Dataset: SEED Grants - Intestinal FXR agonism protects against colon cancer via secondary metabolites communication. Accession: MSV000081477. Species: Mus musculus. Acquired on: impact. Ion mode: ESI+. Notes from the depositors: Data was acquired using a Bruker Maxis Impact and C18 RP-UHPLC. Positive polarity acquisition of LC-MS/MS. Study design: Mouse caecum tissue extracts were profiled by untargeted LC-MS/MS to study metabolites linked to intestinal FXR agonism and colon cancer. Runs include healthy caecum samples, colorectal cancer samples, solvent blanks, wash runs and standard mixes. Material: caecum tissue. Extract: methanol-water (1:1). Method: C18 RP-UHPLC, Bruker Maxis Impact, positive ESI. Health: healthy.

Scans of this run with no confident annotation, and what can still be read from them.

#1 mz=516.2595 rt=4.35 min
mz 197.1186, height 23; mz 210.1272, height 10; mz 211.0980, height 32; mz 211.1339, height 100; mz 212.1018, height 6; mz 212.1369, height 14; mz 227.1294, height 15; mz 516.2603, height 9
Tentative composition C28H38NO8+. A better scan would help confirm this.

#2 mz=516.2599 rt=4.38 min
mz 197.1174, height 20, ann C11H17O3+; mz 210.1286, height 12; mz 211.0963, height 8, ann C11H15O4+; mz 211.1334, height 100, ann C12H19O3+; mz 212.1374, height 13; mz 227.1296, height 8; mz 272.1279, height 7, ann C16H18NO3+
Tentative composition C28H38NO8+. A better scan would help confirm this. Confidence 0.69.

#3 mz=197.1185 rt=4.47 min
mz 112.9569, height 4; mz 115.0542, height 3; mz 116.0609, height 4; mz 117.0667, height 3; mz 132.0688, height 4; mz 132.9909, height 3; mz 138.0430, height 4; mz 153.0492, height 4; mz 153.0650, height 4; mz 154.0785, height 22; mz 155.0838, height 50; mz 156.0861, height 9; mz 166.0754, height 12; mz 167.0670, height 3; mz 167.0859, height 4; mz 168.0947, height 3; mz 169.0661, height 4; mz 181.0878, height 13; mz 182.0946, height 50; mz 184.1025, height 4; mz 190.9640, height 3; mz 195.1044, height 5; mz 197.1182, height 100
Losses from the precursor: CH5N to 166.0754. Fragments with one fitting formula: 167.0859 C13H11+.

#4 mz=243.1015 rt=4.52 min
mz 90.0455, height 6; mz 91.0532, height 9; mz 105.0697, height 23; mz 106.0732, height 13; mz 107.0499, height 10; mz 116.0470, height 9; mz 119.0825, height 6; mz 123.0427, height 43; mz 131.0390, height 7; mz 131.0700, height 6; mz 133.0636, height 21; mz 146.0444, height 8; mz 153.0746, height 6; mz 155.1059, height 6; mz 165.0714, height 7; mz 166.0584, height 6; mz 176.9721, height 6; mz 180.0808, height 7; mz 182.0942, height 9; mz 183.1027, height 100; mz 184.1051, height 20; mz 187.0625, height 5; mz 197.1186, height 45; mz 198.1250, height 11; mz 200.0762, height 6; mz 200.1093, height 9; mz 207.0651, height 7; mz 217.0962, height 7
Ion C15H15O3+, likely [M+H]+ of C15H14O3; structure open.

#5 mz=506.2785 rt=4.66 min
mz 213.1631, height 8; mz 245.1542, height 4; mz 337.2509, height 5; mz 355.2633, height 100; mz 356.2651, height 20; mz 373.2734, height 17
The ion is C24H44NO8S+. A better scan would help confirm this.

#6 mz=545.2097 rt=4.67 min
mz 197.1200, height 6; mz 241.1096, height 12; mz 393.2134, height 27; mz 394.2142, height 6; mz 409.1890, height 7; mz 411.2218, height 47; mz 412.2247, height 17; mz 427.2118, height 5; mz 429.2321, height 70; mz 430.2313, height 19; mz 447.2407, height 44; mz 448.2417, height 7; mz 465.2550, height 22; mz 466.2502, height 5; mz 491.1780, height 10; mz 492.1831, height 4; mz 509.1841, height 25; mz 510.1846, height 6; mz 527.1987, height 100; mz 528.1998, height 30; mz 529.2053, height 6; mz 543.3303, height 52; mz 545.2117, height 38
Losses from the precursor: H2O to 527.1987, 3 H2O to 491.1780.

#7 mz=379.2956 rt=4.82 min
mz 129.0689, height 35, ann C10H9+; mz 143.0860, height 18, ann C11H11+; mz 147.0804, height 40, ann C10H11O+; mz 149.0598, height 22, ann C9H9O2+; mz 151.0764, height 31; mz 157.1022, height 25; mz 161.0967, height 29, ann C11H13O+; mz 163.0749, height 38, ann C10H11O2+; mz 171.1180, height 19; mz 175.0739, height 38; mz 175.1111, height 55, ann C12H15O+; mz 185.0960, height 18, ann C13H13O+; mz 189.0934, height 17; mz 189.1265, height 14, ann C13H17O+; mz 191.1091, height 16; mz 199.1150, height 17; mz 203.1061, height 29, ann C13H15O2+; mz 206.1189, height 15; mz 227.1820, height 20; mz 245.1909, height 45; mz 255.1746, height 19; mz 273.1868, height 23; mz 290.2106, height 15, ann C18H28NO2+ loss of C4H11NO; mz 344.2562, height 100, ann C22H34NO2+ loss of H2O + NH3; mz 345.2602, height 22; mz 361.2842, height 94, ann C22H37N2O2+ loss of H2O; mz 362.2855, height 20; mz 379.3004, height 15
Ion C22H39N2O3+, likely [M+H]+ of C22H38N2O3; structure open. Confidence 0.86.

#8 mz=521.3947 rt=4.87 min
mz 84.0811, height 7, ann C5H10N+; mz 105.0717, height 5; mz 130.0874, height 12; mz 147.1140, height 18; mz 189.1257, height 4; mz 189.1694, height 4; mz 197.1154, height 7; mz 199.1473, height 6, ann C15H19+; mz 211.1470, height 8, ann C16H19+; mz 215.1733, height 7; mz 217.0643, height 6, ann C16H9O+; mz 217.1971, height 4; mz 219.0608, height 5; mz 225.1083, height 4; mz 225.1615, height 5; mz 229.1575, height 8, ann C16H21O+; mz 321.2556, height 7; mz 322.2589, height 4, ann C16H36NO5+; mz 339.2659, height 9; mz 392.3016, height 4; mz 422.3373, height 19, ann C26H46O4+•; mz 485.3733, height 100, ann C30H49N2O3+ loss of 2 H2O; mz 486.3770, height 29; mz 487.3769, height 5; mz 503.3818, height 41, ann C30H51N2O4+ loss of H2O; mz 504.3853, height 11; mz 521.3943, height 24, ann C30H53N2O5+ (precursor)
Likely Lys-DCA, CC(CCC(=O)NC(CCCCN)C(=O)O)C1CCC2C3CCC4CC(O)CCC4(C)C3CC(O)C12C or a close isomer (C30H52N2O5, [M+H]+). Likely class: Steroids and steroid derivatives. Confidence 0.90.
Chance of each structure for C30H52N2O5 [M+H]+: 0.14 Lys-DCA, CC(CCC(=O)NC(CCCCN)C(=O)O)C1CCC2C3CCC4CC(O)CCC4(C)C3CC(O)C12C | 0.03 CC(CCC(=O)NCCCCC(N)C(=O)O)C1CCC2C3CCC4CC(O)CCC4(C)C3CC(O)C12C | 0.83 something else

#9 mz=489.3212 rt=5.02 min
mz 131.0864, height 12; mz 133.1014, height 17, ann C10H13+; mz 145.1026, height 31; mz 147.1170, height 19, ann C11H15+; mz 149.1313, height 12, ann C11H17+; mz 159.1174, height 23, ann C12H15+; mz 161.1319, height 29, ann C12H17+; mz 163.1475, height 11, ann C12H19+; mz 173.1323, height 31, ann C13H17+; mz 174.1348, height 10; mz 175.1452, height 28; mz 177.1281, height 10, ann C12H17O+; mz 183.1052, height 11; mz 185.1331, height 25, ann C14H17+; mz 187.1478, height 38, ann C14H19+; mz 191.1076, height 12; mz 191.1485, height 21; mz 193.1591, height 24, ann C13H21O+; mz 197.1186, height 100; mz 198.1252, height 21; mz 201.1274, height 10, ann C14H17O+; mz 201.1652, height 12; mz 203.1438, height 13; mz 205.1210, height 14, ann C13H17O2+; mz 205.1604, height 13; mz 213.1131, height 14; mz 219.1371, height 12, ann C14H19O2+; mz 407.2925, height 19, ann C28H39O2+ loss of CH6O4
The ion is C29H45O6+. A better scan would help confirm this. Confidence 0.97.
Chance of each structure for C29H44O6 [M+H]+: 0.28 CC1(C)CCC2(C(=O)O)CCC3=C(CCC4C3(C)CCC3C4(C)CC(O)C(O)C3(C)C(=O)O)C2C1 | 0.72 something else

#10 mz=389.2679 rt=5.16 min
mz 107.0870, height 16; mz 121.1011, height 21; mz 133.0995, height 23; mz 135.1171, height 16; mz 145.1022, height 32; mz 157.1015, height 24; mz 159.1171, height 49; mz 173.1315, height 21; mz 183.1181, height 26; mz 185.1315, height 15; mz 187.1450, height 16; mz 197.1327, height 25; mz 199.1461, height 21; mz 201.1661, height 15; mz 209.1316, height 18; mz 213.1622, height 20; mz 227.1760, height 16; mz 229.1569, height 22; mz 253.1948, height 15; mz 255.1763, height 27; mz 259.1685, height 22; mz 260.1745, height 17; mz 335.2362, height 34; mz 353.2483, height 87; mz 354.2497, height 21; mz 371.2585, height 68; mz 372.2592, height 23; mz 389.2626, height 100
Losses from the precursor: 3 H2O to 335.2362. Formula candidates: C24H37O4+, score 0.94. Under C24H37O4+: fragments: 371.2585 C24H35O3+, 353.2483 C24H33O2+, 335.2362 C24H31O+, 259.1685 C17H23O2+, 253.1948 C19H25+, 209.1316 C16H17+, 197.1327 C15H17+, 185.1315 C14H17+, 173.1315 C13H17+, 159.1171 C12H15+, 157.1015 C12H13+, 135.1171 C10H15+, 121.1011 C9H13+.

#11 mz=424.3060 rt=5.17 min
mz 107.0848, height 5, ann C8H11+; mz 119.0864, height 4; mz 157.1000, height 6, ann C12H13+; mz 159.1160, height 5, ann C12H15+; mz 173.1324, height 5, ann C13H17+; mz 185.1324, height 4, ann C14H17+; mz 211.1493, height 9; mz 229.1603, height 7; mz 243.1748, height 4; mz 245.1524, height 6; mz 259.1685, height 5; mz 335.2370, height 18, ann C24H31O+ loss of H11NO4; mz 336.2420, height 5; mz 353.2465, height 46, ann C24H33O2+ loss of H9NO3; mz 354.2500, height 10; mz 371.2578, height 100, ann C24H35O3+ loss of 2 H2O + NH3; mz 372.2605, height 24; mz 373.2671, height 4; mz 389.2679, height 14, ann C24H37O4+ loss of H2O + NH3
Likely 3-Dehydrocholic acid, CC(CCC(=O)O)C1CCC2C3C(O)CC4CC(=O)CCC4(C)C3CC(O)C12C or a close isomer (C24H38O5, [M+NH4]+). Likely class: Steroids and steroid derivatives. Confidence 0.86.
Chance of each structure for C24H38O5 [M+NH4]+: 0.38 3-Dehydrocholic acid, CC(CCC(=O)O)C1CCC2C3C(O)CC4CC(=O)CCC4(C)C3CC(O)C12C | 0.62 something else

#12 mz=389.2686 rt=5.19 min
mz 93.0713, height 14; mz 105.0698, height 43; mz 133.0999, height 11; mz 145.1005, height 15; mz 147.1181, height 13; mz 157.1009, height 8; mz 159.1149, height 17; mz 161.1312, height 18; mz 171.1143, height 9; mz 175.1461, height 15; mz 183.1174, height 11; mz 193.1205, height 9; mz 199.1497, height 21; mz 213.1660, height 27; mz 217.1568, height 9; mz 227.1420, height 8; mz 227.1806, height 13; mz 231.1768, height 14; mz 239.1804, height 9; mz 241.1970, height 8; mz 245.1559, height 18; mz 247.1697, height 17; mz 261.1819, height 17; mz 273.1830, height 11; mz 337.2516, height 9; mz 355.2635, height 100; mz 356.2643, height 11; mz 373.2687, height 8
The ion is C24H37O4+. A better scan would help confirm this.

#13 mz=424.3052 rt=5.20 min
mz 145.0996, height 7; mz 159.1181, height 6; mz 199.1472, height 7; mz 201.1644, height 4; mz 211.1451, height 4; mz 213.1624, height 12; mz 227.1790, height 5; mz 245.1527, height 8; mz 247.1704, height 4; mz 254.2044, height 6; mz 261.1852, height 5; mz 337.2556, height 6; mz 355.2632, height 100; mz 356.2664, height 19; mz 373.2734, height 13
The ion is C24H42NO5+. A better scan would help confirm this.

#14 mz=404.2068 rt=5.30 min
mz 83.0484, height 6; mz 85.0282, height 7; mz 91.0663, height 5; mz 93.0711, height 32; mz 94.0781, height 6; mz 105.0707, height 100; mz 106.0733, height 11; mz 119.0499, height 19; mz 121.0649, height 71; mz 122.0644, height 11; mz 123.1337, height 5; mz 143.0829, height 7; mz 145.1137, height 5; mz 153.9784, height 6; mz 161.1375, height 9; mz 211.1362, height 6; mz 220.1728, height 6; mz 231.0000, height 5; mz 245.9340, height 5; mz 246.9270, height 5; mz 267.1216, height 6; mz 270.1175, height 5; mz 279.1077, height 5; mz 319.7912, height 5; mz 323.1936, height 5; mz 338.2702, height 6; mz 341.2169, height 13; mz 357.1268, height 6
Tentative composition C22H30NO6+.

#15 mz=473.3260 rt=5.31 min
mz 109.1018, height 19, ann C8H13+; mz 119.0847, height 19, ann C9H11+; mz 121.1026, height 18; mz 131.0854, height 30, ann C10H11+; mz 133.0999, height 40; mz 145.1004, height 52, ann C11H13+; mz 149.0951, height 28, ann C10H13O+; mz 159.1174, height 39, ann C12H15+; mz 161.1316, height 24, ann C12H17+; mz 173.1328, height 51, ann C13H17+; mz 175.1488, height 84, ann C13H19+; mz 177.1620, height 18; mz 183.1031, height 76; mz 185.1315, height 39, ann C14H17+; mz 187.1484, height 91, ann C14H19+; mz 189.1637, height 39, ann C14H21+; mz 191.1416, height 25; mz 193.1575, height 25, ann C13H21O+; mz 199.1472, height 36, ann C15H19+; mz 201.1642, height 82, ann C15H21+; mz 205.1578, height 31, ann C14H21O+; mz 219.1738, height 18, ann C15H23O+; mz 227.1798, height 32, ann C17H23+; mz 233.1540, height 100, ann C15H21O2+; mz 247.1683, height 50, ann C16H23O2+; mz 393.3152, height 23, ann C28H41O+ loss of CH4O4; mz 421.3024, height 23; mz 439.3177, height 26
Ion C29H45O5+, likely [M+H]+ of C29H44O5; structure open. Confidence 0.84.
